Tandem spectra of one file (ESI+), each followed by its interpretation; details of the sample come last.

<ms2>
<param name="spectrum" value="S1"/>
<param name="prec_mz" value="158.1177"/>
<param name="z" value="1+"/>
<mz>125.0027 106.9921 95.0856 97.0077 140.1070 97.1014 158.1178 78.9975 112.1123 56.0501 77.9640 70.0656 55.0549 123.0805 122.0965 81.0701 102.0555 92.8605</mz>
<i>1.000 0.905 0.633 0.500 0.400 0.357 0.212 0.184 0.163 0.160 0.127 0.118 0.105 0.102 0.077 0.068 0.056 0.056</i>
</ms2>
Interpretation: Composition C8H16NO2+; not identified further. Some main peaks are unassigned, so the spectrum may be mixed. Eluted at 112 s.

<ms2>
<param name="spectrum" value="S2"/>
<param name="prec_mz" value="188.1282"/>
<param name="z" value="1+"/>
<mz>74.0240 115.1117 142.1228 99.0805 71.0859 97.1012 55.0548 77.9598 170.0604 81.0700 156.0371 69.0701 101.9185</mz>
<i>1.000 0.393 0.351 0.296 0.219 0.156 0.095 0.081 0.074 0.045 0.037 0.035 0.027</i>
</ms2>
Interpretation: Tentatively 2-amino-4-oxononanoic acid, CCCCCC(=O)CC(N)C(=O)O (C9H17NO3, [M+H]+). Eluted at 95 s.
Structure candidates for C9H17NO3 [M+H]+, most likely first: 2-amino-4-oxononanoic acid, CCCCCC(=O)CC(N)C(=O)O 0.69; not listed 0.31
Peak assignments: m/z 142.1228 C8H16NO+ loss of CH2O2; m/z 115.1117 C7H15O+ loss of C2H3NO2; m/z 99.0805 C6H11O+ loss of C3H7NO2; m/z 97.1012 C7H13+ loss of C2H5NO3; m/z 81.0700 C6H9+; m/z 74.0240 C2H4NO2+; m/z 71.0859 C5H11+; m/z 55.0548 C4H7+

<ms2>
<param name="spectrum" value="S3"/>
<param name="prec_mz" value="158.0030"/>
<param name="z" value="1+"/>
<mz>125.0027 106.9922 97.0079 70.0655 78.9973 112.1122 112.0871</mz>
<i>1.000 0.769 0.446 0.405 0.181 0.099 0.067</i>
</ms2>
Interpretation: No annotation. Eluted at 102 s.

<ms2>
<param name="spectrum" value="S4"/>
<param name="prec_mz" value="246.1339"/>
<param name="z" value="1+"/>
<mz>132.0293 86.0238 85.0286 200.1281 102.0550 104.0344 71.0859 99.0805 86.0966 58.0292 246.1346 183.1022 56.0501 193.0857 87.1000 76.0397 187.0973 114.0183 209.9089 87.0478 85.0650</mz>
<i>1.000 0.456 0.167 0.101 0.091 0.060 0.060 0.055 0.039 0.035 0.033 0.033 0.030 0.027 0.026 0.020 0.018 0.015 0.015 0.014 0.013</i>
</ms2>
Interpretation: Likely formula C11H19NO5 ([M+H]+, ion C11H20NO5+). Eluted at 95 s.
Structure candidates for C11H19NO5 [M+H]+, most likely first: CCCCCC(=O)CC(NCC(=O)O)C(=O)O (in silico) 0.12; not listed 0.88
Peak assignments: m/z 246.1346 C11H20NO5+ (precursor); m/z 200.1281 C10H18NO3+ loss of CH2O2; m/z 132.0293 C4H6NO4+; m/z 104.0344 C3H6NO3+; m/z 102.0550 C4H8NO2+; m/z 99.0805 C6H11O+; m/z 86.0238 C3H4NO2+; m/z 85.0286 C4H5O2+; m/z 71.0859 C5H11+

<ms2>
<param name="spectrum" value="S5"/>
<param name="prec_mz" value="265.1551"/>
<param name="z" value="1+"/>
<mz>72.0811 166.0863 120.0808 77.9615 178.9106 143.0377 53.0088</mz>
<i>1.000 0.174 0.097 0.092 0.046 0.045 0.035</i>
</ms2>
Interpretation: [M+H]+ of C14H20N2O3; probably Valylphenylalanine, CC(C)C(N)C(=O)NC(Cc1ccccc1)C(=O)O or a near isomer. Class: Carboxylic acids and derivatives. Eluted at 107 s.
Structure candidates for C14H20N2O3 [M+H]+, most likely first: Valylphenylalanine, CC(C)C(N)C(=O)NC(Cc1ccccc1)C(=O)O 0.75; not listed 0.25
Peak assignments: m/z 166.0863 C9H12NO2+ loss of C5H9NO; m/z 120.0808 C8H10N+; m/z 72.0811 C4H10N+

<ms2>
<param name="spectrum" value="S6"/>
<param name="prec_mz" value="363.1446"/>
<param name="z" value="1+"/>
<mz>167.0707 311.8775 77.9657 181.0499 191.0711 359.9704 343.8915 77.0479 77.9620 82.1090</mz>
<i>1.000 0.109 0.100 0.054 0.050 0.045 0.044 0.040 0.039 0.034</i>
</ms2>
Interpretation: Tentative composition C19H23O7+. Eluted at 105 s.
Peak assignments: m/z 191.0711 C11H11O3+; m/z 181.0499 C9H9O4+; m/z 167.0707 C9H11O3+

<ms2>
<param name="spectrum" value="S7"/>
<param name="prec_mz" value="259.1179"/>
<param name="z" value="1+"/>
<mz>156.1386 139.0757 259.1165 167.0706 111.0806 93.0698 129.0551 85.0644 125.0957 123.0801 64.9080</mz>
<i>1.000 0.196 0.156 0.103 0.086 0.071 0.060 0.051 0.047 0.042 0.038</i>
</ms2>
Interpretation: Composition C12H19O6+; not identified further. This scan alone may not settle the call. Some main peaks are unassigned, so the spectrum may be mixed. Eluted at 112 s.

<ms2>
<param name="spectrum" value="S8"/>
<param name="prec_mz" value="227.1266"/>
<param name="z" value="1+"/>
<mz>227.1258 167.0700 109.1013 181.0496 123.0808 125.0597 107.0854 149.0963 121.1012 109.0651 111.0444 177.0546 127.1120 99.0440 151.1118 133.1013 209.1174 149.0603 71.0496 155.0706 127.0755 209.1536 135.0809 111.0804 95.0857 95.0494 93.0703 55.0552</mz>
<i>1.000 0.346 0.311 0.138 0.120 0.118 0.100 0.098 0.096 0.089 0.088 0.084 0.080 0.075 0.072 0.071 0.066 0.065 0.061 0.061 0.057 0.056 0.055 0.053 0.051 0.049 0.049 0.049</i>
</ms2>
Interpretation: Fragments with one fitting formula: 155.0706 C8H11O3+, 151.1118 C10H15O+, 149.0963 C10H13O+, 135.0809 C9H11O+, 133.1013 C10H13+, 127.1120 C8H15O+, 127.0755 C7H11O2+, 125.0597 C7H9O2+, 123.0808 C8H11O+, 121.1012 C9H13+, 111.0804 C7H11O+, 111.0444 C6H7O2+, 109.1013 C8H13+, 109.0651 C7H9O+, 107.0854 C8H11+, 99.0440 C5H7O2+, 95.0857 C7H11+, 95.0494 C6H7O+, 93.0703 C7H9+, 71.0496 C4H7O+. Eluted at 108 s.

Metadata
Sample origin: Homo sapiens
Acquired on: Q Exactive
Sample metadata: material: skin swab
Project: Pharm vs Control Skin study
Tags: Skin, Metabolomics, Drugs
MassIVE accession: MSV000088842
